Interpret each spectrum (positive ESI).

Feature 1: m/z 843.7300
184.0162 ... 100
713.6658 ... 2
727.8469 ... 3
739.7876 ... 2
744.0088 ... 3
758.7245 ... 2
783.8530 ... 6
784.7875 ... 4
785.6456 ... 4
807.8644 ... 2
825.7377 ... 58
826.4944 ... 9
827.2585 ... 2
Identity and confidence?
A weak lead: SM 44:1;O2, C49H100N2O6P, [M]+. Eluted at 4732 s.
Annotated peaks: m/z 184.0162 C7H7NO3P+

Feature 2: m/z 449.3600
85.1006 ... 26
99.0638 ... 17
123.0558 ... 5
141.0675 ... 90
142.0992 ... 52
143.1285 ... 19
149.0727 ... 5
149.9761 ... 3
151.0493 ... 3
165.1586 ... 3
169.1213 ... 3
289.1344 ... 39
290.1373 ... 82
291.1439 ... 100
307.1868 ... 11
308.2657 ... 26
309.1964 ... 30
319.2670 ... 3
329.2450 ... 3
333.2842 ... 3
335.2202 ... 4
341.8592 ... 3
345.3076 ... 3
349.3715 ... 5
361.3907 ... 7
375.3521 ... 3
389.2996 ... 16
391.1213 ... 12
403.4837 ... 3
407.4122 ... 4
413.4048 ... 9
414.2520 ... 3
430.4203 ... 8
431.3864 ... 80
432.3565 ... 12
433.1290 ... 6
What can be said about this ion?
By mass alone: 143.1285 C6H15N4+, 85.1006 C6H13+. Formula: undetermined. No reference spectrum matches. Eluted at 4746 s.

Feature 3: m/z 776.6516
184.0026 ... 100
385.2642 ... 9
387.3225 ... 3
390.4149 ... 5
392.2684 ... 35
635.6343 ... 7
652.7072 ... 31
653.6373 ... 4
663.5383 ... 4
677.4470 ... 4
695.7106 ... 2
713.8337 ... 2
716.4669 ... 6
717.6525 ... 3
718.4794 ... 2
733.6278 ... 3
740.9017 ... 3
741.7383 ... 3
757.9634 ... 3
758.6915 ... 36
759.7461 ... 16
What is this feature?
Ion formula probably C44H91NO7P+. Eluted at 4757 s.

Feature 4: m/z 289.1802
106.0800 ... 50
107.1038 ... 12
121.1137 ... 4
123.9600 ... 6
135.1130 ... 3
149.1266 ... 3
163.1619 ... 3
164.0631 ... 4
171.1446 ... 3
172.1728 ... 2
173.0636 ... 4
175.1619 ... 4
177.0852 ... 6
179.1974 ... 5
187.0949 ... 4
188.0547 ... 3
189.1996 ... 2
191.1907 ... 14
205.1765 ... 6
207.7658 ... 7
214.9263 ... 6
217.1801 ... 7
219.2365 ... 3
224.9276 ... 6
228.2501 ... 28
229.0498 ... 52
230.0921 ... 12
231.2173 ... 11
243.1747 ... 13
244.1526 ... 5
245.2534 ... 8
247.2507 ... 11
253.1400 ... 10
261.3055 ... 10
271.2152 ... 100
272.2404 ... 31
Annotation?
Ion formula probably C18H25O3+. A better scan would help confirm this. Some main peaks are unassigned, so the spectrum may be mixed. Eluted at 4810 s.

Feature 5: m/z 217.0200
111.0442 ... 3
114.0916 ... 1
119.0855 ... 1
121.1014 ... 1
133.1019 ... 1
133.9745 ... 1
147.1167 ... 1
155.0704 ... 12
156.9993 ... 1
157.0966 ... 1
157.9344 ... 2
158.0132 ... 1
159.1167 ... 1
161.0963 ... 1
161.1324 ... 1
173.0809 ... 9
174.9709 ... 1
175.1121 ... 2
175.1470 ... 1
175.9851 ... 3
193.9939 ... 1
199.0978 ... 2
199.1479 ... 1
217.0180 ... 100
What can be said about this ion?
Formula: undetermined. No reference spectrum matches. Eluted at 4810 s.

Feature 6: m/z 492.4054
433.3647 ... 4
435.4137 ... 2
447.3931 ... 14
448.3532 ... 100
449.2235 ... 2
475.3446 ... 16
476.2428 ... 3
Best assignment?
Formula candidates: C30H54NO4+ (score 0.28, explains 33%). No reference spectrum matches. Eluted at 4832 s.

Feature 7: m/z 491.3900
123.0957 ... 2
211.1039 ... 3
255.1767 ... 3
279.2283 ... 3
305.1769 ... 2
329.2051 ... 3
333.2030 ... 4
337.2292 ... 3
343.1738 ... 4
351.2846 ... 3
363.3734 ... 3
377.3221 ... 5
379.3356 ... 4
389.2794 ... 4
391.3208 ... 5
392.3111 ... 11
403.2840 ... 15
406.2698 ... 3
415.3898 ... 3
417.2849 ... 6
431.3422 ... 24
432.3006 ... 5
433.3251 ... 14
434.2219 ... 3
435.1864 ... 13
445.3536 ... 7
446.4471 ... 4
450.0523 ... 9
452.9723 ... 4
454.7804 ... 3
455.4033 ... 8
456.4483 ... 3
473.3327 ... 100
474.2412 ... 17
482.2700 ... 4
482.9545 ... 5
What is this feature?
Ion formula probably C30H52NO4+. What was isolated is the M+1 isotope of that ion. Eluted at 4836 s.

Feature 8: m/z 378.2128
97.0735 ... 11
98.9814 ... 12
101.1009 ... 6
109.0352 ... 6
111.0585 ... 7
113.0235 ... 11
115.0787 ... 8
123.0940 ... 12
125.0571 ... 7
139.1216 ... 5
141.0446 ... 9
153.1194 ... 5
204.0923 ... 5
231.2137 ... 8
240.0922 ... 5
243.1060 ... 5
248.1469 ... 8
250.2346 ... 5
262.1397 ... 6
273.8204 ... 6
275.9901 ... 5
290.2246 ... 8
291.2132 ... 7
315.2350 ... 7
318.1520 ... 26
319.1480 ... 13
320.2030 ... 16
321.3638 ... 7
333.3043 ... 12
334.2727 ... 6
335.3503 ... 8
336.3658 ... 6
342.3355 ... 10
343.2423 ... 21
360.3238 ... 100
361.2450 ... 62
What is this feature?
By mass alone: 141.0446 C9H5N2+, 113.0235 C5H5O3+. Formula: undetermined. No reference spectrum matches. Eluted at 4850 s.

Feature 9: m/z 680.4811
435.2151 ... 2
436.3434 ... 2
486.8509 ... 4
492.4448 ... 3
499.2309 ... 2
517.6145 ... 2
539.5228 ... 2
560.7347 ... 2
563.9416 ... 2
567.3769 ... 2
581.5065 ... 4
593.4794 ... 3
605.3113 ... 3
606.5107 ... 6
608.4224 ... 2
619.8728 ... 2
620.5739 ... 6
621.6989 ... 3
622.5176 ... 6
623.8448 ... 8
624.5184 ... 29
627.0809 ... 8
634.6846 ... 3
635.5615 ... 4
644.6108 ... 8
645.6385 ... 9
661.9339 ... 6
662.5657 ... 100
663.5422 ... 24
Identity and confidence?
Ion formula probably C42H67NO4P+. This ion alone may not settle the call. Some main peaks are unassigned, so the spectrum may be mixed. Eluted at 4910 s.

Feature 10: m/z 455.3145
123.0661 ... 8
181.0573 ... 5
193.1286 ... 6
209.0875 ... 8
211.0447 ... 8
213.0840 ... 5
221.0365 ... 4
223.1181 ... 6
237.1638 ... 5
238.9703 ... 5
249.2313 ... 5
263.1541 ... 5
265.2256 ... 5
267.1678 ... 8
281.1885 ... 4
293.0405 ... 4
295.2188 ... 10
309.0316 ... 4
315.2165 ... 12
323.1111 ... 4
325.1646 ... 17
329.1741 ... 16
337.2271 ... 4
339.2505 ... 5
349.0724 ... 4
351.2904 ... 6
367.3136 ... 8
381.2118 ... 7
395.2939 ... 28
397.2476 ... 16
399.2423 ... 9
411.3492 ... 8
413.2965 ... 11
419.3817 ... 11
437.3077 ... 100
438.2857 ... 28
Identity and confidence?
Ion formula probably C29H43O4+. Eluted at 4969 s.
Annotated peaks: m/z 123.0661 C4H11O4+ | m/z 237.1638 C18H21+ | m/z 329.1741 C20H25O4+ | m/z 351.2904 C22H39O3+ | m/z 395.2939 C27H39O2+ (C2H4O2 lost) | m/z 437.3077 C29H41O3+ (H2O lost)

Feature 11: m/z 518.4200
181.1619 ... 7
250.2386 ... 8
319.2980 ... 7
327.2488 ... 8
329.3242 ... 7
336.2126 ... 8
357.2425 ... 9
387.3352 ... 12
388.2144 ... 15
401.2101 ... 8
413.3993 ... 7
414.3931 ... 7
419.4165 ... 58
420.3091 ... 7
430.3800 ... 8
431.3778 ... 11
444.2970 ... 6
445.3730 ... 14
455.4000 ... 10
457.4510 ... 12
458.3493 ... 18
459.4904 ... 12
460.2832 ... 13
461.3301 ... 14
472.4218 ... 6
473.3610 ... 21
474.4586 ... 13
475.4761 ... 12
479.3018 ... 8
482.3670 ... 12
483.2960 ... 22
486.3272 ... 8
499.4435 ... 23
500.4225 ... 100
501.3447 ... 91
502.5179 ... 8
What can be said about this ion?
Ion formula probably C32H56NO4+. Some main peaks are unassigned, so the spectrum may be mixed. Eluted at 4995 s.

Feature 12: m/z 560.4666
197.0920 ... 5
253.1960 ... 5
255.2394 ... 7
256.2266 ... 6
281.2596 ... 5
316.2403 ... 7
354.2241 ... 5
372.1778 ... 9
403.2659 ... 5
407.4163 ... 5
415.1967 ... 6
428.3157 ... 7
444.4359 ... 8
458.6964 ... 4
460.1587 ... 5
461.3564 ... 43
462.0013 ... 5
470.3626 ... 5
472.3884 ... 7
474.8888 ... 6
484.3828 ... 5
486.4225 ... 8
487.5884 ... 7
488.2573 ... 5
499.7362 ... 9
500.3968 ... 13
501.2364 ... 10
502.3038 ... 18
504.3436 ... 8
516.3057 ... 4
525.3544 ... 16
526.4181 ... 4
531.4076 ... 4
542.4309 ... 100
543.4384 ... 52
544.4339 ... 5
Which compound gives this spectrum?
Ion formula probably C35H62NO4+. A better scan would help confirm this. Eluted at 5265 s.

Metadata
Source: Mus musculus
Acquired on: LTQ Orbitrap Velos
Sample: material: lung; method: lipidomics LC-MS/MS positive mode, LTQ Orbitrap Velos; time: 4 days
Data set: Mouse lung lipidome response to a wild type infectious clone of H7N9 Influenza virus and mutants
